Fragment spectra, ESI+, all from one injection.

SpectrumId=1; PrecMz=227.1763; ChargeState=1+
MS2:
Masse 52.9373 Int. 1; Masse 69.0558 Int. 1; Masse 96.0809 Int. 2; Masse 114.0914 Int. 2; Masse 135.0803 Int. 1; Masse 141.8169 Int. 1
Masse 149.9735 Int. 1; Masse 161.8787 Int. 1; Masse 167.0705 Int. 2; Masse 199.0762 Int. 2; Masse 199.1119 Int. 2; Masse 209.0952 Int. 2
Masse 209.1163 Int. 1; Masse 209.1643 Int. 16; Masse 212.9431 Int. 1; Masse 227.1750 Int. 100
Mass differences fit H2O to 209.1643. By mass alone: 114.0914 C6H12NO+, 96.0809 C6H10N+. RT = 0.4 min

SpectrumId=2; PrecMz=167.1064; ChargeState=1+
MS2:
Masse 79.0540 Int. 7 = C6H7+ loss of C4H8O2; Masse 81.0696 Int. 5 = C6H9+ loss of C4H6O2; Masse 91.1060 Int. 3; Masse 93.0696 Int. 6 = C7H9+ loss of C3H6O2; Masse 97.0646 Int. 5 = C6H9O+ loss of C4H6O; Masse 107.0490 Int. 5 = C7H7O+ loss of C3H8O
Masse 107.0852 Int. 10 = C8H11+ loss of C2H4O2; Masse 109.0644 Int. 10 = C7H9O+ loss of C3H6O; Masse 111.0438 Int. 5 = C6H7O2+ loss of C4H8; Masse 121.0644 Int. 26 = C8H9O+ loss of C2H6O; Masse 121.1005 Int. 8 = C9H13+ loss of CH2O2; Masse 123.0800 Int. 7 = C8H11O+ loss of C2H4O
Masse 123.1166 Int. 3 = C9H15+ loss of CO2; Masse 125.0594 Int. 15 = C7H9O2+ loss of C3H6; Masse 125.0957 Int. 10 = C8H13O+ loss of C2H2O; Masse 135.0433 Int. 6; Masse 139.0387 Int. 11; Masse 139.0752 Int. 19 = C8H11O2+ loss of C2H4
Masse 149.0230 Int. 7; Masse 149.0591 Int. 17; Masse 149.0959 Int. 24 = C10H13O+ loss of H2O; Masse 167.1059 Int. 100 = C10H15O2+ precursor
Ion C10H15O2+, likely [M+H]+ of C10H14O2; structure open. Estimated probability 0.82. RT = 0.4 min

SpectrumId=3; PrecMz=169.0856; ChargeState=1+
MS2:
Masse 55.0577 Int. 3; Masse 81.0696 Int. 6 = C6H9+ loss of C3H4O3; Masse 95.0847 Int. 3 = C7H11+ loss of C2H2O3; Masse 99.0790 Int. 4; Masse 109.0644 Int. 48 = C7H9O+ loss of C2H4O2; Masse 111.0434 Int. 12 = C6H7O2+ loss of C3H6O
Masse 123.0800 Int. 47 = C8H11O+ loss of CH2O2; Masse 123.1160 Int. 3; Masse 127.0751 Int. 14 = C7H11O2+ loss of C2H2O; Masse 137.0229 Int. 4; Masse 141.0906 Int. 10 = C8H13O2+ loss of CO; Masse 142.9489 Int. 3
Masse 149.1735 Int. 4; Masse 151.0755 Int. 15 = C9H11O2+ loss of H2O; Masse 154.0114 Int. 4; Masse 154.9195 Int. 3; Masse 164.2055 Int. 3; Masse 169.0852 Int. 100 = C9H13O3+ precursor
Ion C9H13O3+, likely [M+H]+ of C9H12O3; structure open. Estimated probability 0.84. RT = 1.6 min.
Possible structures for C9H12O3 [M+H]+ (probability): 11% 3-methyl-2-(3-oxobutyl)-2H-furan-5-one, CC(=O)CCC1OC(=O)C=C1C | 4% 3,5-dimethyl-5-(2-oxopropyl)furan-2-one, CC(=O)CC1(C)C=C(C)C(=O)O1 | 3% 8-oxaspiro[4.5]decane-7,9-dione, O=C1CC2(CCCC2)CC(=O)O1 | 82% other

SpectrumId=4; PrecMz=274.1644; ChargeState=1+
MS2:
Masse 62.9358 Int. 3; Masse 63.0886 Int. 4; Masse 67.9512 Int. 4; Masse 72.9393 Int. 3; Masse 90.8625 Int. 4; Masse 96.0797 Int. 13 = C6H10N+
Masse 100.0748 Int. 6 = C5H10NO+; Masse 101.0588 Int. 6 = C5H9O2+; Masse 114.0908 Int. 100 = C6H12NO+; Masse 129.0535 Int. 9 = C6H9O3+; Masse 129.0896 Int. 10 = C7H13O2+; Masse 136.9446 Int. 4
Masse 146.1161 Int. 8 = C7H16NO2+; Masse 182.1165 Int. 4 = C10H16NO2+ loss of C3H8O3; Masse 206.1160 Int. 9 = C12H16NO2+ loss of CH8O3; Masse 210.1118 Int. 28 = C11H16NO3+ loss of C2H8O2; Masse 214.1441 Int. 5; Masse 224.1275 Int. 23 = C12H18NO3+ loss of CH6O2
Masse 228.1222 Int. 18 = C11H18NO4+ loss of C2H6O; Masse 228.1587 Int. 8 = C12H22NO3+ loss of CH2O2; Masse 242.1376 Int. 25 = C12H20NO4+ loss of CH4O; Masse 256.1530 Int. 8 = C13H22NO4+ loss of H2O
Tentatively 6-[(6-methoxy-6-oxohexyl)amino]-6-oxohexanoic acid, COC(=O)CCCCCNC(=O)CCCCC(=O)O or a related isomer (C13H23NO5, [M+H]+). Estimated probability 0.51. RT = 1.9 min.
Possible structures for C13H23NO5 [M+H]+ (probability): 17% 6-[(6-methoxy-6-oxohexyl)amino]-6-oxohexanoic acid, COC(=O)CCCCCNC(=O)CCCCC(=O)O | 4% O=C(O)CCCCCNC(=O)CCCCCC(=O)O (in silico) | 79% other

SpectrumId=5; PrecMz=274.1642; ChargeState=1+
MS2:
Masse 92.9311 Int. 4; Masse 96.0800 Int. 15 = C6H10N+; Masse 114.0906 Int. 100 = C6H12NO+; Masse 115.0747 Int. 4; Masse 119.0268 Int. 4; Masse 129.0538 Int. 14 = C6H9O3+
Masse 129.0908 Int. 14 = C7H13O2+; Masse 132.1014 Int. 4 = C6H14NO2+; Masse 143.0683 Int. 4; Masse 146.1174 Int. 8 = C7H16NO2+; Masse 169.9720 Int. 4; Masse 182.8400 Int. 4
Masse 182.9280 Int. 4; Masse 192.1017 Int. 7 = C11H14NO2+ loss of C2H10O3; Masse 206.1173 Int. 7 = C12H16NO2+ loss of CH8O3; Masse 210.1118 Int. 23 = C11H16NO3+ loss of C2H8O2; Masse 224.1269 Int. 23 = C12H18NO3+ loss of CH6O2; Masse 228.1227 Int. 9 = C11H18NO4+ loss of C2H6O
Masse 228.1602 Int. 4; Masse 242.1376 Int. 26 = C12H20NO4+ loss of CH4O; Masse 256.1551 Int. 14; Masse 263.0245 Int. 4
Tentatively 6-[(6-methoxy-6-oxohexyl)amino]-6-oxohexanoic acid, COC(=O)CCCCCNC(=O)CCCCC(=O)O or a related isomer (C13H23NO5, [M+H]+). Likely class: Fatty Acyls. Estimated probability 0.51. RT = 2.4 min.
Possible structures for C13H23NO5 [M+H]+ (probability): 17% 6-[(6-methoxy-6-oxohexyl)amino]-6-oxohexanoic acid, COC(=O)CCCCCNC(=O)CCCCC(=O)O | 4% O=C(O)CCCCCNC(=O)CCCCCC(=O)O (in silico) | 79% other

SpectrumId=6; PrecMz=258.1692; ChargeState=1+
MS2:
Masse 68.0898 Int. 3; Masse 112.8563 Int. 3; Masse 113.0391 Int. 4; Masse 114.0906 Int. 100 = C6H12NO+; Masse 122.9180 Int. 3; Masse 146.1169 Int. 28 = C7H16NO2+
Masse 186.1319 Int. 3; Masse 226.1777 Int. 13; Masse 234.9513 Int. 5; Masse 258.1696 Int. 8 = C13H24NO4+ precursor
Best ion formula, uncertain: C13H24NO4+. The call may need more than this one scan. Estimated probability 0.79. RT = 2.8 min

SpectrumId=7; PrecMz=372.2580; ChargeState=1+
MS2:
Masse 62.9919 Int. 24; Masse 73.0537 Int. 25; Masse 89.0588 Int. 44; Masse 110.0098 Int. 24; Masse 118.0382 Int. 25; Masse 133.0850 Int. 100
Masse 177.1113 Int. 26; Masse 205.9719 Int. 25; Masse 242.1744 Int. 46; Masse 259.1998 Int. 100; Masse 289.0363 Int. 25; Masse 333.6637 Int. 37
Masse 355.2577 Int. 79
The ion is C16H38NO8+. This scan alone may not settle the call. RT = 3.0 min

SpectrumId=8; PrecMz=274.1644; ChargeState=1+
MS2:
Masse 80.9329 Int. 5; Masse 96.0798 Int. 14 = C6H10N+; Masse 100.0746 Int. 12 = C5H10NO+; Masse 103.1430 Int. 5; Masse 114.0908 Int. 100 = C6H12NO+; Masse 129.0534 Int. 17 = C6H9O3+
Masse 129.0901 Int. 14 = C7H13O2+; Masse 139.0957 Int. 5; Masse 146.1159 Int. 9 = C7H16NO2+; Masse 154.0758 Int. 5; Masse 179.0698 Int. 5 = C10H11O3+ loss of C3H13NO2; Masse 182.1165 Int. 8 = C10H16NO2+ loss of C3H8O3
Masse 191.8836 Int. 5; Masse 192.0998 Int. 7; Masse 193.1035 Int. 5; Masse 206.1171 Int. 9 = C12H16NO2+ loss of CH8O3; Masse 210.1115 Int. 36 = C11H16NO3+ loss of C2H8O2; Masse 224.1275 Int. 27 = C12H18NO3+ loss of CH6O2
Masse 228.1224 Int. 21 = C11H18NO4+ loss of C2H6O; Masse 242.1372 Int. 30 = C12H20NO4+ loss of CH4O; Masse 256.1536 Int. 14 = C13H22NO4+ loss of H2O; Masse 274.1659 Int. 20 = C13H24NO5+ precursor
Tentatively 6-[(6-methoxy-6-oxohexyl)amino]-6-oxohexanoic acid, COC(=O)CCCCCNC(=O)CCCCC(=O)O or a related isomer (C13H23NO5, [M+H]+). Likely class: Fatty Acyls. Estimated probability 0.50. RT = 3.3 min.
Possible structures for C13H23NO5 [M+H]+ (probability): 17% 6-[(6-methoxy-6-oxohexyl)amino]-6-oxohexanoic acid, COC(=O)CCCCCNC(=O)CCCCC(=O)O | 4% O=C(O)CCCCCNC(=O)CCCCCC(=O)O (in silico) | 79% other

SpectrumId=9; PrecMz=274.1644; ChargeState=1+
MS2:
Masse 96.0807 Int. 11 = C6H10N+; Masse 100.0756 Int. 9 = C5H10NO+; Masse 114.0908 Int. 100 = C6H12NO+; Masse 122.0818 Int. 5; Masse 129.0548 Int. 15 = C6H9O3+; Masse 129.0910 Int. 14 = C7H13O2+
Masse 146.1188 Int. 4; Masse 148.9332 Int. 4; Masse 182.9900 Int. 5; Masse 192.1023 Int. 8; Masse 206.1187 Int. 7; Masse 210.1121 Int. 34 = C11H16NO3+ loss of C2H8O2
Masse 214.1431 Int. 5 = C11H20NO3+ loss of C2H4O2; Masse 224.1274 Int. 19 = C12H18NO3+ loss of CH6O2; Masse 228.1234 Int. 12; Masse 242.1371 Int. 22 = C12H20NO4+ loss of CH4O; Masse 256.1550 Int. 13; Masse 274.1678 Int. 23
Tentatively 6-[(6-methoxy-6-oxohexyl)amino]-6-oxohexanoic acid, COC(=O)CCCCCNC(=O)CCCCC(=O)O or a related isomer (C13H23NO5, [M+H]+). Likely class: Fatty Acyls. Estimated probability 0.51. RT = 4.2 min.
Possible structures for C13H23NO5 [M+H]+ (probability): 17% 6-[(6-methoxy-6-oxohexyl)amino]-6-oxohexanoic acid, COC(=O)CCCCCNC(=O)CCCCC(=O)O | 4% O=C(O)CCCCCNC(=O)CCCCCC(=O)O (in silico) | 79% other

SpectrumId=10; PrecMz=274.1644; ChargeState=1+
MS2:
Masse 51.0133 Int. 6; Masse 60.9118 Int. 6; Masse 95.0835 Int. 6; Masse 96.0802 Int. 12 = C6H10N+; Masse 100.0748 Int. 11 = C5H10NO+; Masse 101.9680 Int. 5
Masse 114.0908 Int. 100 = C6H12NO+; Masse 121.0597 Int. 6; Masse 129.0541 Int. 19 = C6H9O3+; Masse 166.9941 Int. 12; Masse 182.9895 Int. 21; Masse 185.0271 Int. 6
Masse 192.1013 Int. 14 = C11H14NO2+ loss of C2H10O3; Masse 192.9860 Int. 7; Masse 210.1116 Int. 41 = C11H16NO3+ loss of C2H8O2; Masse 224.1279 Int. 19 = C12H18NO3+ loss of CH6O2; Masse 228.1221 Int. 20 = C11H18NO4+ loss of C2H6O; Masse 242.1376 Int. 33 = C12H20NO4+ loss of CH4O
Masse 251.0882 Int. 25; Masse 256.1562 Int. 11; Masse 267.8214 Int. 6; Masse 269.2115 Int. 6
Ion C13H24NO5+, likely [M+H]+ of C13H23NO5; structure open. Estimated probability 0.72. RT = 5.2 min.
Possible structures for C13H23NO5 [M+H]+ (probability): 46% 6-[(6-methoxy-6-oxohexyl)amino]-6-oxohexanoic acid, COC(=O)CCCCCNC(=O)CCCCC(=O)O | 8% 5-[(6-ethoxy-6-oxohexyl)amino]-5-oxopentanoic acid, CCOC(=O)CCCCCNC(=O)CCCC(=O)O | 4% COC(=O)C1C(C)OC(C)(C)N1C(=O)OC(C)(C)C | 42% other

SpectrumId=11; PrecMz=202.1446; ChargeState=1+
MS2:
Masse 67.8846 Int. 4; Masse 73.9937 Int. 4; Masse 104.1244 Int. 5; Masse 108.0307 Int. 5; Masse 114.0908 Int. 100 = C6H12NO+ loss of C4H8O2; Masse 142.1588 Int. 17
Masse 146.1165 Int. 9 = C7H16NO2+ loss of C3H4O; Masse 152.0846 Int. 4
Ion C10H20NO3+, likely [M+H]+ of C10H19NO3; structure open. Estimated probability 0.84. RT = 5.7 min

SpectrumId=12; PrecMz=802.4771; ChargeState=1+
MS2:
Masse 56.8920 Int. 5; Masse 71.9029 Int. 6; Masse 125.8928 Int. 7; Masse 126.9144 Int. 6; Masse 129.0213 Int. 6; Masse 149.8128 Int. 7
Masse 201.1112 Int. 76 = C10H17O4+; Masse 215.1272 Int. 100 = C11H19O4+; Masse 223.0597 Int. 7 = C11H11O5+; Masse 227.1263 Int. 7 = C12H19O4+; Masse 245.1375 Int. 19 = C12H21O5+; Masse 253.8243 Int. 6
Masse 259.1529 Int. 17 = C13H23O5+; Masse 339.8668 Int. 7; Masse 421.2437 Int. 6; Masse 453.0929 Int. 6; Masse 499.0047 Int. 6; Masse 617.1406 Int. 6
Masse 627.1711 Int. 6
Ion C37H72NO17+, likely [M+NH4]+ of C37H68O17; structure open. Estimated probability 0.74. RT = 7.5 min.
Possible structures for C37H68O17 [M+NH4]+ (probability): 20% O=C(O)CCCCCCCC(=O)OCCOCCOCCOCCOCCOCCOCCOCCOCCOCCOC(=O)CCCCCCC(=O)O (in silico) | 80% other

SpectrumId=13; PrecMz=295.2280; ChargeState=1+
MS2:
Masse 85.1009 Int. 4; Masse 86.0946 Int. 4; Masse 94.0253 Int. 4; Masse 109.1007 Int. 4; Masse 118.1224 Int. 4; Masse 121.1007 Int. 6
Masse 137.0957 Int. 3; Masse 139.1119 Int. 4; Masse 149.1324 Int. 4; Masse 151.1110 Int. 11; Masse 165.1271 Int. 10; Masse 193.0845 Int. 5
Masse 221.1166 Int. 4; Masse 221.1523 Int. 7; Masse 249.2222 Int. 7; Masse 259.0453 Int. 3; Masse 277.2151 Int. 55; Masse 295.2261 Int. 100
Mass differences fit CH2O2 to 249.2222. By mass alone: 165.1271 C11H17O+, 151.1110 C10H15O+, 149.1324 C11H17+, 137.0957 C9H13O+, 121.1007 C9H13+, 109.1007 C8H13+, 85.1009 C6H13+. RT = 8.0 min

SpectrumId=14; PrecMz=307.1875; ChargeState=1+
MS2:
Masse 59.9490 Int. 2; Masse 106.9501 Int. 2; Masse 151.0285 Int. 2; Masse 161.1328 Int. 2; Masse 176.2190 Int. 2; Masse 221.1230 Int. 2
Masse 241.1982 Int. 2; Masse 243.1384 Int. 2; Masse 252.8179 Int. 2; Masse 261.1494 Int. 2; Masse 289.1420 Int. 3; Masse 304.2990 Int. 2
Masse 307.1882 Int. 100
The ion is C16H28NaO4+. Another ion of the same compound would help confirm this. RT = 8.9 min

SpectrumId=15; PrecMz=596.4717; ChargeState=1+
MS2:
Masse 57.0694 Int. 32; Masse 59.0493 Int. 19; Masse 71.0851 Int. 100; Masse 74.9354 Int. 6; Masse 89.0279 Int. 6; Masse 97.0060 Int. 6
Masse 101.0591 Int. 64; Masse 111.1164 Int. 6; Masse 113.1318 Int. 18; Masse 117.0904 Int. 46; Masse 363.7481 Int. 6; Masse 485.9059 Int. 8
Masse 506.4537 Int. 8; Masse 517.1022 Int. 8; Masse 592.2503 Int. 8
Formula candidates: C31H66NO9+ (66% of fragment height). Under C31H66NO9+: main product ions: 117.0904 C6H13O2+, 113.1318 C8H17+, 111.1164 C8H15+, 101.0591 C5H9O2+, 71.0851 C5H11+, 59.0493 C3H7O+, 57.0694 C4H9+. RT = 11.2 min

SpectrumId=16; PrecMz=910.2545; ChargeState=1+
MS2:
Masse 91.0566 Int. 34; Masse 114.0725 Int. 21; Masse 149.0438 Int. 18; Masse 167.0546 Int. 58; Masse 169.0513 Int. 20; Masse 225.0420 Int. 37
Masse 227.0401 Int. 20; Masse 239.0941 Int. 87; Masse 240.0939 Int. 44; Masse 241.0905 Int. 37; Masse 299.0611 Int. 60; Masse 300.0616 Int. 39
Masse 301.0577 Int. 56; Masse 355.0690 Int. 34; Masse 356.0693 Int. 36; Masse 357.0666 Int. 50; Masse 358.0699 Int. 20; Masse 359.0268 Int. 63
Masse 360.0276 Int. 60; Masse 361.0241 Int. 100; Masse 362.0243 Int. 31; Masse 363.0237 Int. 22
By mass alone: 149.0438 C5H9O5+. RT = 12.2 min

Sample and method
Acquired on: Q Exactive
This injection: run type: blank
Dataset: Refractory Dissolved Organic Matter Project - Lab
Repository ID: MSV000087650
